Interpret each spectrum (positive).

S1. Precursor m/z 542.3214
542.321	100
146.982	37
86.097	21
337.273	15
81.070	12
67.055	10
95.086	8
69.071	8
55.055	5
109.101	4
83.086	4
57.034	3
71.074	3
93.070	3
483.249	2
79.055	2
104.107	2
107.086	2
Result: Probably LPC 18:2, C26H50NO7P, as [M+Na]+. (p = 0.84). Eluted at 10.0 min.
Peak assignments: m/z 55.055 C4H7+; m/z 57.034 C3H5O+; m/z 67.055 C5H7+; m/z 69.071 C5H9+; m/z 79.055 C6H7+; m/z 81.070 C6H9+; m/z 83.086 C6H11+; m/z 86.097 C5H12N+; m/z 93.070 C7H9+; m/z 95.086 C7H11+; m/z 104.107 C5H14NO+; m/z 107.086 C8H11+; m/z 109.101 C8H13+; m/z 146.982 C2H5NaO4P+; m/z 337.273 C19H38NaO3+; m/z 483.249 C23H41NaO7P+ loss of C3H9N; m/z 542.321 C26H50NNaO7P+ (precursor)

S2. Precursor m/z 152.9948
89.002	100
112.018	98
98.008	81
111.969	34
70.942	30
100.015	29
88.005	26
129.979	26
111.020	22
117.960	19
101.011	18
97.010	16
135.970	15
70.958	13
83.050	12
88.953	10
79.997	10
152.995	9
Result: Mass differences fit NH3 to 135.970. No formula scored well. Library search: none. Eluted at 10.0 min.

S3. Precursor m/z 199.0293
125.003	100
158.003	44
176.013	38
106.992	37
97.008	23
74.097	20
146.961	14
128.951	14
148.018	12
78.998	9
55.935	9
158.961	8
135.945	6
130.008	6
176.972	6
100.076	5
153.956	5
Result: No formula scored well. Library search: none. Eluted at 10.1 min.

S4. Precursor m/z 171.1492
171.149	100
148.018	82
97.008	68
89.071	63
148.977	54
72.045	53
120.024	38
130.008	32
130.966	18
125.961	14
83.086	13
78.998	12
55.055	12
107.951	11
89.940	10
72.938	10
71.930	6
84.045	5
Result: Best ion formula, uncertain: C9H19N2O+. Possibly formed in the source. Some main peaks are unassigned, so the spectrum may be mixed. Eluted at 9.9 min.

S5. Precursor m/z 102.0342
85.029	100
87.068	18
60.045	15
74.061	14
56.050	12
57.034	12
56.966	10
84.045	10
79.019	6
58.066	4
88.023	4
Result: No formula scored well. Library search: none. Eluted at 9.9 min.

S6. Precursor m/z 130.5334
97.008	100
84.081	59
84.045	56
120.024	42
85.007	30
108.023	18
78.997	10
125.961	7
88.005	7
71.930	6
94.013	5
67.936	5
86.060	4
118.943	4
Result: No formula scored well. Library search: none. Eluted at 9.8 min.

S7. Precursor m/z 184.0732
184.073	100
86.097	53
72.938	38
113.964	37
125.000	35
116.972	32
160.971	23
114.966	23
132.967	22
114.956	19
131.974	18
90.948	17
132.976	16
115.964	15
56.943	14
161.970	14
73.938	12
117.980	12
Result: The ion is C5H15NO4P+. Possibly formed in the source. Some main peaks are unassigned, so the spectrum may be mixed. Eluted at 10.0 min.

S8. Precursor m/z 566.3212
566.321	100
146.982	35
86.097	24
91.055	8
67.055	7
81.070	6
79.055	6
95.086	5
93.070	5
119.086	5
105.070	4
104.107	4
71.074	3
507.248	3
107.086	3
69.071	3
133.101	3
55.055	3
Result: Ion C28H50NNaO7P+, likely [M+Na]+ of C28H50NO7P; structure open. Likely class: Glycerophospholipids. (p = 0.96). Eluted at 10.0 min.
Peak assignments: m/z 55.055 C4H7+; m/z 67.055 C5H7+; m/z 69.071 C5H9+; m/z 79.055 C6H7+; m/z 81.070 C6H9+; m/z 86.097 C5H12N+; m/z 91.055 C7H7+; m/z 93.070 C7H9+; m/z 95.086 C7H11+; m/z 104.107 C5H14NO+; m/z 105.070 C8H9+; m/z 107.086 C8H11+; m/z 119.086 C9H11+; m/z 133.101 C10H13+; m/z 146.982 C2H5NaO4P+; m/z 566.321 C28H50NNaO7P+ (precursor)

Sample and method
Organism: Homo sapiens
Study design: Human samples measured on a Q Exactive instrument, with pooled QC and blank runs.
Sample: method: Q Exactive
Title: data grenoble-08-06-2020-blabla
